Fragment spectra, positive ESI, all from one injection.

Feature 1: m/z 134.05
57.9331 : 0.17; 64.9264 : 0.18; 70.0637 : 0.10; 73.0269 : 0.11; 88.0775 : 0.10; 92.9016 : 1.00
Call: Likely inorganic or metal-containing ion. A better scan would help confirm this. Estimated probability 0.78. tR 8.7 min.

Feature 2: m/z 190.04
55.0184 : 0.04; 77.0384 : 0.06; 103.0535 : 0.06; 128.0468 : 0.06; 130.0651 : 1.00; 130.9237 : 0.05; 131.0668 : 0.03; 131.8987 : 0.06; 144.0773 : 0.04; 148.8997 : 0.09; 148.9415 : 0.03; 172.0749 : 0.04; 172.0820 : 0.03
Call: Likely inorganic or metal-containing ion. A better scan would help confirm this. Estimated probability 0.78. tR 8.6 min.

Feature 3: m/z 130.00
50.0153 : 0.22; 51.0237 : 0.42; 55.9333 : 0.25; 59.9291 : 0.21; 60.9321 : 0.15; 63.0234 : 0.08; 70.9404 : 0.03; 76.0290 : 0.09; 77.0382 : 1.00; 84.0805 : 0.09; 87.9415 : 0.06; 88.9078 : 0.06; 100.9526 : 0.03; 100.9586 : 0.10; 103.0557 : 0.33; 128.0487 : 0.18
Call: Likely inorganic or metal-containing ion. A better scan would help confirm this. Estimated probability 0.78. tR 8.6 min.

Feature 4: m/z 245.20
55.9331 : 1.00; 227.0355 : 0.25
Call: Likely inorganic or metal-containing ion. A better scan would help confirm this. Estimated probability 0.78. tR 8.7 min.

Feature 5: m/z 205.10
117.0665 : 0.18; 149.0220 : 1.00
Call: Likely inorganic or metal-containing ion. A better scan would help confirm this. Estimated probability 0.78. tR 8.5 min.

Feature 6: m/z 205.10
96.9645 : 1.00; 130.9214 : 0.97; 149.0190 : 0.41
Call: Likely inorganic or metal-containing ion. A better scan would help confirm this. Estimated probability 0.78. tR 8.6 min.

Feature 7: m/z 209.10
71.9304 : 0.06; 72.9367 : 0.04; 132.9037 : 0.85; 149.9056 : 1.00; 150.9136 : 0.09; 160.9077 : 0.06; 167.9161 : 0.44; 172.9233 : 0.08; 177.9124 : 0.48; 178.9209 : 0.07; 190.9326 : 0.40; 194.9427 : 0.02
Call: Likely inorganic or metal-containing ion. Estimated probability 0.80. tR 8.5 min.

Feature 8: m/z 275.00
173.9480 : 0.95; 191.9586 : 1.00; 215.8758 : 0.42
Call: Likely inorganic or metal-containing ion. Estimated probability 0.80. tR 8.6 min.

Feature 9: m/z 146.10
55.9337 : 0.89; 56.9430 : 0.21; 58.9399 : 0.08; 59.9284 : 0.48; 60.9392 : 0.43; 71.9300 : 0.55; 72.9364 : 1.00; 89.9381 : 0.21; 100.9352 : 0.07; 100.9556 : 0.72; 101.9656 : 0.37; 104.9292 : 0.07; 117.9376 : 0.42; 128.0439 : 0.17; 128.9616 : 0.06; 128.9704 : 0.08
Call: Likely inorganic or metal-containing ion. Estimated probability 0.80. tR 8.6 min.

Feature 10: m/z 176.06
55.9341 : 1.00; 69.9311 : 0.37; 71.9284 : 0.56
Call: Likely inorganic or metal-containing ion. A better scan would help confirm this. Estimated probability 0.78. tR 8.5 min.

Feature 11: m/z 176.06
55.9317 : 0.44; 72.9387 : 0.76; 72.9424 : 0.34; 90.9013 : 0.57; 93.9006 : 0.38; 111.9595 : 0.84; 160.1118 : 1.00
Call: Likely inorganic or metal-containing ion. A better scan would help confirm this. Estimated probability 0.78. tR 8.7 min.

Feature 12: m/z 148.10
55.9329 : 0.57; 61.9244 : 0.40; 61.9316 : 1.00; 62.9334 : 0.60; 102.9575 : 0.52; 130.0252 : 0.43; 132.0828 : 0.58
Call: Likely inorganic or metal-containing ion. A better scan would help confirm this. Estimated probability 0.78. tR 8.7 min.

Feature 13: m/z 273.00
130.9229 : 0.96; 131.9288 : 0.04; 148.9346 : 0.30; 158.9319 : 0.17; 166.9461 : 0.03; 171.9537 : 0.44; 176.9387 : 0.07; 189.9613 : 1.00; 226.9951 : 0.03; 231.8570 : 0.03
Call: Likely inorganic or metal-containing ion. Estimated probability 0.80. tR 8.7 min.

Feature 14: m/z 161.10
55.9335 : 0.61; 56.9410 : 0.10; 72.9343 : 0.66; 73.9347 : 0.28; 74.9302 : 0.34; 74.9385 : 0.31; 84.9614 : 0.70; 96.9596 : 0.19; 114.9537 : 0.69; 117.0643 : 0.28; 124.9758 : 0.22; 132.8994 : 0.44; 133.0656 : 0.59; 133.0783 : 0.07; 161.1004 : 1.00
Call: Likely inorganic or metal-containing ion. Estimated probability 0.80. tR 8.6 min.

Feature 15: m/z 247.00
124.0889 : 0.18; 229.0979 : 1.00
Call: Likely inorganic or metal-containing ion. A better scan would help confirm this. Estimated probability 0.78. tR 8.5 min.

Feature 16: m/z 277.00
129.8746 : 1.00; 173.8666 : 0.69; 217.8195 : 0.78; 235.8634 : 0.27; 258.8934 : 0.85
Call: Likely inorganic or metal-containing ion. A better scan would help confirm this. Estimated probability 0.78. tR 8.7 min.

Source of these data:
Mass spectrometer: ABI Sciex 5600 TripleTOF
Run type: standard
Sample: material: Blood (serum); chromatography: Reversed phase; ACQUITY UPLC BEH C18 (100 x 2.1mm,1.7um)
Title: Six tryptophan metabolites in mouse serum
